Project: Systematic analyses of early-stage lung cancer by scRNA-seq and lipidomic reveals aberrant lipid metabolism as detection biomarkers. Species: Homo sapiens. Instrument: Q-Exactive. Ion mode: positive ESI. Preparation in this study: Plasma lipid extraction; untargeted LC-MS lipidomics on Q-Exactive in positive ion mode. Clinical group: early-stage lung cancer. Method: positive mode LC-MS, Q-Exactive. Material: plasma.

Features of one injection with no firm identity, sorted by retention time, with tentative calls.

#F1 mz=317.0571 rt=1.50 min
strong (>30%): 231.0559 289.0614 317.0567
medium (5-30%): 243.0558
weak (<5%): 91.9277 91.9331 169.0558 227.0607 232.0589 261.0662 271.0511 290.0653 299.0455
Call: Formula candidates: C9H19O8P2+ 0.14. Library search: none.

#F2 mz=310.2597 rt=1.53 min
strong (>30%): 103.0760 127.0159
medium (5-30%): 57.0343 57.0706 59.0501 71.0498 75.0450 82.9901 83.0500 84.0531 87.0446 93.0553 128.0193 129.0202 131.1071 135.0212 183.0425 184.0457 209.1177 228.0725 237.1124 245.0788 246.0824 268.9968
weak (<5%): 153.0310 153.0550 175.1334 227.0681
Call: The ion is C15H36NO5+. A better scan would help confirm this. Much of the strong signal is not assigned to this ion.

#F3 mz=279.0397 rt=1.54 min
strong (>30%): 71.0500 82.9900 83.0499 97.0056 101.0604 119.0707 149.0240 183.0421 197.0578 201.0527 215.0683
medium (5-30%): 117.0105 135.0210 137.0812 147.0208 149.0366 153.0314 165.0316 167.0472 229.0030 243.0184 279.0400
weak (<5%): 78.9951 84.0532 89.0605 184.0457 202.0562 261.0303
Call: Tentative composition C8H17KO6P+. This ion alone may not settle the call. (p = 0.88).
Assigned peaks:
- 279.0400 C8H17KO6P+ precursor
- 243.0184 C8H13KO4P+ (loss of 2 H2O)
- 229.0030 C7H11KO4P+ (loss of CH6O2)
- 119.0707 C5H11O3+ (loss of C3H6KO3P)
- 101.0604 C5H9O2+ (loss of C3H8KO4P)
- 83.0499 C5H7O+ (loss of C3H10KO5P)
- 71.0500 C4H7O+

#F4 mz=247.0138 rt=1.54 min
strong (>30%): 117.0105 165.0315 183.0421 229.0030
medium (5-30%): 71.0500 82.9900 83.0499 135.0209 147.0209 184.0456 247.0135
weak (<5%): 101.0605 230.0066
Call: C5H13O7P2+; most likely C5H12O7P2 as [M+H]+. No structure assigned. (p = 0.90).
Assigned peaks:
- 247.0135 C5H13O7P2+ precursor
- 229.0030 C5H11O6P2+ (loss of H2O)
- 165.0315 C5H10O4P+ (loss of H3O3P)
- 147.0209 C5H8O3P+ (loss of H5O4P)
- 135.0209 C4H8O3P+ (loss of CH5O4P)
- 83.0499 C5H7O+ (loss of H6O6P2)
- 82.9900 H4O3P+ (loss of C5H9O4P)
- 71.0500 C4H7O+ (loss of CH6O6P2)

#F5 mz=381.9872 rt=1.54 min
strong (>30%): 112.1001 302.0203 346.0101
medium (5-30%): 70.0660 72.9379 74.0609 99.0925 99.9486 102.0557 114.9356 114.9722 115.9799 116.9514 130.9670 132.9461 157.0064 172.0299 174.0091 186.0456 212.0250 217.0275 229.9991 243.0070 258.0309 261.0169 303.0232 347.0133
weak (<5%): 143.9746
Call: Likely iron adduct ion: FeC13H12NO9+. (p = 0.62)

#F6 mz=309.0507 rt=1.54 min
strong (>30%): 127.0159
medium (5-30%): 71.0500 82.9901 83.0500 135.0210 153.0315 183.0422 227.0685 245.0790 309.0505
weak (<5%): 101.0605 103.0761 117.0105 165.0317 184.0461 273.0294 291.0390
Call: Tentative composition C7H19O9P2+. (p = 0.58).
Possible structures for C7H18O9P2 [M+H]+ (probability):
- COP(=O)(OC)OCC(CO)(CO)COP(O)O (in silico), p=14%
- none of these, p=86%
Assigned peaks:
- 309.0505 C7H19O9P2+ precursor
- 227.0685 C7H16O6P+ (loss of H3O3P)
- 183.0422 C5H12O5P+ (loss of C2H7O4P)
- 153.0315 C4H10O4P+ (loss of C3H9O5P)
- 135.0210 C4H8O3P+ (loss of C3H11O6P)
- 127.0159 C2H8O4P+ (loss of C5H11O5P)
- 83.0500 C5H7O+
- 82.9901 H4O3P+
- 71.0500 C4H7O+

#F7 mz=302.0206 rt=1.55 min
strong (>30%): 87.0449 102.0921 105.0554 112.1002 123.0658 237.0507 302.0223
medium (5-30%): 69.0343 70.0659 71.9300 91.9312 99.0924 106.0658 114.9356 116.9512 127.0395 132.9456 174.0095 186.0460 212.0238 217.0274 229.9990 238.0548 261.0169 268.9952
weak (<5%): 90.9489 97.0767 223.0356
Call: Small ions: 105.0554 C4H9O3+, 99.0924 C5H11N2+, 87.0449 C4H7O2+, 70.0659 C4H8N+. No formula scored well. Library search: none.

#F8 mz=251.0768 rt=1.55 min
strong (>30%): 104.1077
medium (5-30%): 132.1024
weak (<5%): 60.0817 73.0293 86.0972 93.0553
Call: Tentative composition C9H15O8+. A better scan would help confirm this. Much of the strong signal is not assigned to this ion.

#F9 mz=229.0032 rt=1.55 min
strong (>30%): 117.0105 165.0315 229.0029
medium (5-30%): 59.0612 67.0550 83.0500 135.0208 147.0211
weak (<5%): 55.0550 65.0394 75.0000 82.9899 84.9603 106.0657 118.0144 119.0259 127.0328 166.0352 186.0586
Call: Formula candidates: C5H11O6P2+ 0.27. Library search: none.

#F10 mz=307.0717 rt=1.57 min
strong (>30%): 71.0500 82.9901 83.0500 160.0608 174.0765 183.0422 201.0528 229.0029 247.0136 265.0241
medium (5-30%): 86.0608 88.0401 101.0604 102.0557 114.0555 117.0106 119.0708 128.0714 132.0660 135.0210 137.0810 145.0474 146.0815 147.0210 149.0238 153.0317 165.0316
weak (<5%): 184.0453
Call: Small ions: 146.0815 C6H12NO3+, 132.0660 C5H10NO3+, 119.0708 C5H11O3+, 114.0555 C5H8NO2+, 102.0557 C4H8NO2+, 88.0401 C3H6NO2+, 86.0608 C4H8NO+. No formula scored well. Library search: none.

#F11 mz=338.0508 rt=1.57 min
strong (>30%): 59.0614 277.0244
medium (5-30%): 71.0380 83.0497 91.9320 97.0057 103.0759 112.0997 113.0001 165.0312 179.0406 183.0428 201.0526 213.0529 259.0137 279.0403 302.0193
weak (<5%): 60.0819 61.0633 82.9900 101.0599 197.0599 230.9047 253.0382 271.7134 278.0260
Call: Reads as metal adduct ion. (p = 0.68)

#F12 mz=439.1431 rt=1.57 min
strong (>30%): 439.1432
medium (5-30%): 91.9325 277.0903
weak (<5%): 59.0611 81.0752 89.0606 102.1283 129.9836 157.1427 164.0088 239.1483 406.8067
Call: Mass differences fit C6H10O5 to 277.0903. Small ions: 102.1283 C6H16N+, 89.0606 C4H9O2+, 59.0611 C2H7N2+. No formula scored well. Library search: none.

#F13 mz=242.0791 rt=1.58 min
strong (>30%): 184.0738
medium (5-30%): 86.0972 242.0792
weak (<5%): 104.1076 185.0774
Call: Formula candidates: C7H17NO6P+ 0.58. If C7H17NO6P+: assigned ions: 184.0738 C5H15NO4P+, 86.0972 C5H12N+. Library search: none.

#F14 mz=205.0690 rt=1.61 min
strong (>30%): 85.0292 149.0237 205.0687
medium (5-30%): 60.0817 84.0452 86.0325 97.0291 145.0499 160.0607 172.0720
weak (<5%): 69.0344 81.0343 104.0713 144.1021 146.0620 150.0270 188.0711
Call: [M+Na]+ of C6H14O6; probably Mannitol, OCC(O)C(O)C(O)C(O)CO or a near isomer. Class: Organooxygen compounds. A better scan would help confirm this. (p = 0.87).
Possible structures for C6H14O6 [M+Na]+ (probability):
- Mannitol, OCC(O)C(O)C(O)C(O)CO, p=87%
- none of these, p=13%
Assigned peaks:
- 205.0687 C6H14NaO6+ precursor
- 145.0499 C6H9O4+ (loss of H5NaO2)
- 97.0291 C5H5O2+ (loss of CH9NaO4)
- 85.0292 C4H5O2+ (loss of C2H9NaO4)

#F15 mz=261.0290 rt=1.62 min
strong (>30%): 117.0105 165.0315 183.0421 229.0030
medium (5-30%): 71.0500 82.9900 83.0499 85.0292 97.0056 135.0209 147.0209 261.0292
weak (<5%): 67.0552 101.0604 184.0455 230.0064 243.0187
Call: Likely calcium adduct ion: CaC8H13O7+. (p = 0.67)
